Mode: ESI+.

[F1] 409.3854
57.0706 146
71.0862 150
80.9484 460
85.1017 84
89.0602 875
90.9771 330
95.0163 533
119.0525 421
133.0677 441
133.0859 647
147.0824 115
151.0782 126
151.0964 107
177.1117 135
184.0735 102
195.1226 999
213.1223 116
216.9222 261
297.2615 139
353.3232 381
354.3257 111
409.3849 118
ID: Small ions: 133.0859 C6H13O3+, 89.0602 C4H9O2+, 85.1017 C6H13+, 71.0862 C5H11+. Possible markers: 133.0859 (polyethylene glycol unit), 89.0602 (polyethylene glycol unit). Observed at 1400 s.

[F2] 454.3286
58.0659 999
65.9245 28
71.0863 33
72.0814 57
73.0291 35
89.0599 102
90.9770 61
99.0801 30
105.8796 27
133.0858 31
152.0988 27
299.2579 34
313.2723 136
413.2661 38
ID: Small ions: 89.0599 C4H9O2+, 72.0814 C4H10N+. Observed at 1404 s.

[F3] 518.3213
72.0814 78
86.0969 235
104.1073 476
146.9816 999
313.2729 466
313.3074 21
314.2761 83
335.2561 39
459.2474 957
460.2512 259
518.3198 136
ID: Small ions: 104.1073 C5H14NO+, 86.0969 C5H12N+, 72.0814 C4H10N+. Possible markers: 104.1073 (choline), 86.0969 (leucine or isoleucine immonium). Observed at 1406 s.

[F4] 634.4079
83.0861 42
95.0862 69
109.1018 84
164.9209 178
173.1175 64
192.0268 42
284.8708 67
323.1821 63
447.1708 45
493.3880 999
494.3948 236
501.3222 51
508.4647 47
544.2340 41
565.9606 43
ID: Small ions: 173.1175 C9H17O3+, 109.1018 C8H13+, 95.0862 C7H11+. Observed at 1407 s.

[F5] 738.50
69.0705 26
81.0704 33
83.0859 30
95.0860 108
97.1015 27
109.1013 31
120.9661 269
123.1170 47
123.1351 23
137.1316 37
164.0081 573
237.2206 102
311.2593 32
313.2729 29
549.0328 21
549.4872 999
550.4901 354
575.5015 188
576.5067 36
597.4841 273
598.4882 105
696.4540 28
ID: Small ions: 95.0860 C7H11+. Observed at 1408 s.

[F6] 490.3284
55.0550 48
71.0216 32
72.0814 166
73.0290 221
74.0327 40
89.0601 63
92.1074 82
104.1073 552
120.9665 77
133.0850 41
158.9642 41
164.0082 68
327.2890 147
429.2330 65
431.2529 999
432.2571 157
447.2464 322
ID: Small ions: 104.1073 C5H14NO+, 89.0601 C4H9O2+, 73.0290 C3H5O2+, 72.0814 C4H10N+. Possible markers: 104.1073 (choline). Observed at 1408 s.

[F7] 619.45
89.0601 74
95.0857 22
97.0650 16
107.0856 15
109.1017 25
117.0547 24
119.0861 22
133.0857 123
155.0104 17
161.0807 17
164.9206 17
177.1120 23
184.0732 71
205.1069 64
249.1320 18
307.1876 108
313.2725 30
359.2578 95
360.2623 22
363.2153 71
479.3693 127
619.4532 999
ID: Small ions: 119.0861 C9H11+, 117.0547 C5H9O3+, 109.1017 C8H13+, 107.0856 C8H11+, 97.0650 C6H9O+, 95.0857 C7H11+, 89.0601 C4H9O2+. Possible markers: 89.0601 (polyethylene glycol unit). Observed at 1410 s.

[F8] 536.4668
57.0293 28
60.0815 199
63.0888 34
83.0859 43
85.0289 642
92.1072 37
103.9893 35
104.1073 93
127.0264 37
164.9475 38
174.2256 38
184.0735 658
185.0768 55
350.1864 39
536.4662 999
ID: Small ions: 104.1073 C5H14NO+, 85.0289 C4H5O2+, 83.0859 C6H11+. Possible markers: 85.0289 (the acylcarnitine marker). Observed at 1410 s.

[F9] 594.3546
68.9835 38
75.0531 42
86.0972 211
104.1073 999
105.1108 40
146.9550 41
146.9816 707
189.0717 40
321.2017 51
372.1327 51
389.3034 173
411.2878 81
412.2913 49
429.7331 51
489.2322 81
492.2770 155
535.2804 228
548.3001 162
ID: Small ions: 104.1073 C5H14NO+, 86.0972 C5H12N+. Possible markers: 104.1073 (choline), 86.0972 (leucine or isoleucine immonium). Observed at 1415 s.

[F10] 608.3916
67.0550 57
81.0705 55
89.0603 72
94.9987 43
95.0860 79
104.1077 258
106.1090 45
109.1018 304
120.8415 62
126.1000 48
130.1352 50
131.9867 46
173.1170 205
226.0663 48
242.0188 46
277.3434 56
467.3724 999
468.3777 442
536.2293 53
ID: Small ions: 109.1018 C8H13+, 104.1077 C5H14NO+, 95.0860 C7H11+, 89.0603 C4H9O2+, 81.0705 C6H9+, 67.0550 C5H7+. Possible markers: 104.1077 (choline). Observed at 1415 s.

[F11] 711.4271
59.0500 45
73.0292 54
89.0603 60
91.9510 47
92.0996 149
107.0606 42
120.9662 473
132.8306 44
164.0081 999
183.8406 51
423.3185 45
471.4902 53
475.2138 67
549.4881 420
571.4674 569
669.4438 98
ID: Small ions: 89.0603 C4H9O2+, 73.0292 C3H5O2+. Observed at 1416 s.

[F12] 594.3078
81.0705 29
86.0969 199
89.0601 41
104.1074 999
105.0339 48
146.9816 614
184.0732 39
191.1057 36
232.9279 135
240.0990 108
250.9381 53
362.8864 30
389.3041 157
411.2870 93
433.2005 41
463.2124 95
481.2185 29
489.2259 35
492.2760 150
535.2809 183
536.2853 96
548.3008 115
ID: Small ions: 104.1074 C5H14NO+, 86.0969 C5H12N+. Possible markers: 104.1074 (choline). Observed at 1417 s.

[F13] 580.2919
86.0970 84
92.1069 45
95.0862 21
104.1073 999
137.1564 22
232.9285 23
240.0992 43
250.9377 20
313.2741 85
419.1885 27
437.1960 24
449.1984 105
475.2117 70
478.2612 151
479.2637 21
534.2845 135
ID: Small ions: 104.1073 C5H14NO+, 86.0970 C5H12N+. Possible markers: 104.1073 (choline). Observed at 1417 s.

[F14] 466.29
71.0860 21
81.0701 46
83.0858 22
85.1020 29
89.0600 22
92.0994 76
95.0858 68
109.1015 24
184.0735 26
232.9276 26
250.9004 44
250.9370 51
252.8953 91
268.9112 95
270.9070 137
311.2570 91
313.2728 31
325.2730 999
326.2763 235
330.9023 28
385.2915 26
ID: Small ions: 95.0858 C7H11+. Observed at 1419 s.

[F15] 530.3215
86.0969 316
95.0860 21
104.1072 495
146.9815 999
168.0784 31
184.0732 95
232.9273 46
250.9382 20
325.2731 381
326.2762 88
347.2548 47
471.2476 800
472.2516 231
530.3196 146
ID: Small ions: 104.1072 C5H14NO+, 86.0969 C5H12N+. Possible markers: 104.1072 (choline). Observed at 1420 s.

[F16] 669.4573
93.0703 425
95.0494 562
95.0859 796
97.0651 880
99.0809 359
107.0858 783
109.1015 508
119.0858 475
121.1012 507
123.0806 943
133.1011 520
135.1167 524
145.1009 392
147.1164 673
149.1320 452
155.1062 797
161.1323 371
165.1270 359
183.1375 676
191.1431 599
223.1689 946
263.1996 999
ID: Small ions: 135.1167 C10H15+, 133.1011 C10H13+, 123.0806 C8H11O+, 121.1012 C9H13+, 119.0858 C9H11+, 109.1015 C8H13+, 107.0858 C8H11+, 99.0809 C6H11O+, 97.0651 C6H9O+, 95.0859 C7H11+, 95.0494 C6H7O+, 93.0703 C7H9+. Observed at 1421 s.

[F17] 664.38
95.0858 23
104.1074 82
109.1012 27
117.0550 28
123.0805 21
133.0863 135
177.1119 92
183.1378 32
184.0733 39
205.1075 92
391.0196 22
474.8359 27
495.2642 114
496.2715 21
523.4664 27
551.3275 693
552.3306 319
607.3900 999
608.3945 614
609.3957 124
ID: Small ions: 133.0863 C6H13O3+, 104.1074 C5H14NO+. Observed at 1421 s.

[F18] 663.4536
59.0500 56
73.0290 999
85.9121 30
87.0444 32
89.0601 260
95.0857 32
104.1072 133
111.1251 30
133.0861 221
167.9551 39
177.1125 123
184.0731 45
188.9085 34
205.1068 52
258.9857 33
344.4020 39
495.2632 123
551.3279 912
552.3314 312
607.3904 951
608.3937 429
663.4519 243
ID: Small ions: 133.0861 C6H13O3+, 104.1072 C5H14NO+, 89.0601 C4H9O2+, 73.0290 C3H5O2+. Possible markers: 133.0861 (polyethylene glycol unit), 89.0601 (polyethylene glycol unit). Observed at 1422 s.

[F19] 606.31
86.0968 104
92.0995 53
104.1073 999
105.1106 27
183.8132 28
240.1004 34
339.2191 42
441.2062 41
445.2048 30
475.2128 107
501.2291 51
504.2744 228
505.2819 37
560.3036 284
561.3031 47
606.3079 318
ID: Small ions: 104.1073 C5H14NO+, 86.0968 C5H12N+. Possible markers: 104.1073 (choline). Observed at 1423 s.

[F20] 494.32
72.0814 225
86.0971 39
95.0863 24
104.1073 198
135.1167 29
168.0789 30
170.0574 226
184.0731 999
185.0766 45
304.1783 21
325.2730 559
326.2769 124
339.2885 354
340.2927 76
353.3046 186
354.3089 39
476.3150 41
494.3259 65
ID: Small ions: 104.1073 C5H14NO+, 72.0814 C4H10N+. Possible markers: 104.1073 (choline). Observed at 1428 s.

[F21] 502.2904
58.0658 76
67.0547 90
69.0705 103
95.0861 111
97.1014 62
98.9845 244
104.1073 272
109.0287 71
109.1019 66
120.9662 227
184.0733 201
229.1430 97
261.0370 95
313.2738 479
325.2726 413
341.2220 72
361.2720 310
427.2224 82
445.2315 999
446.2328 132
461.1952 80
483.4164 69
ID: Small ions: 109.1019 C8H13+, 109.0287 C6H5O2+, 104.1073 C5H14NO+, 97.1014 C7H13+, 95.0861 C7H11+, 69.0705 C5H9+, 67.0547 C5H7+, 58.0658 C3H8N+. Possible markers: 104.1073 (choline). Observed at 1431 s.

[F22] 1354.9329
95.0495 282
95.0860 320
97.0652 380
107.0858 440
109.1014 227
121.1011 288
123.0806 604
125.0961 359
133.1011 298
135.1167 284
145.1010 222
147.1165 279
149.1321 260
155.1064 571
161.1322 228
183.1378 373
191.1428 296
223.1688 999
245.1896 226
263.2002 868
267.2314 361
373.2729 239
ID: Small ions: 145.1010 C11H13+, 135.1167 C10H15+, 133.1011 C10H13+, 125.0961 C8H13O+, 123.0806 C8H11O+, 121.1011 C9H13+, 109.1014 C8H13+, 107.0858 C8H11+, 97.0652 C6H9O+, 95.0860 C7H11+, 95.0495 C6H7O+. Observed at 1431 s.

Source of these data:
Organism: Theonella swinhoei
MS platform: Q Exactive
Preparation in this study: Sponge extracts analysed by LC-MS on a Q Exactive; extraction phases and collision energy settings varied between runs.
Material: sponge tissue
Study: Theonella swinhoei (white chemotype)
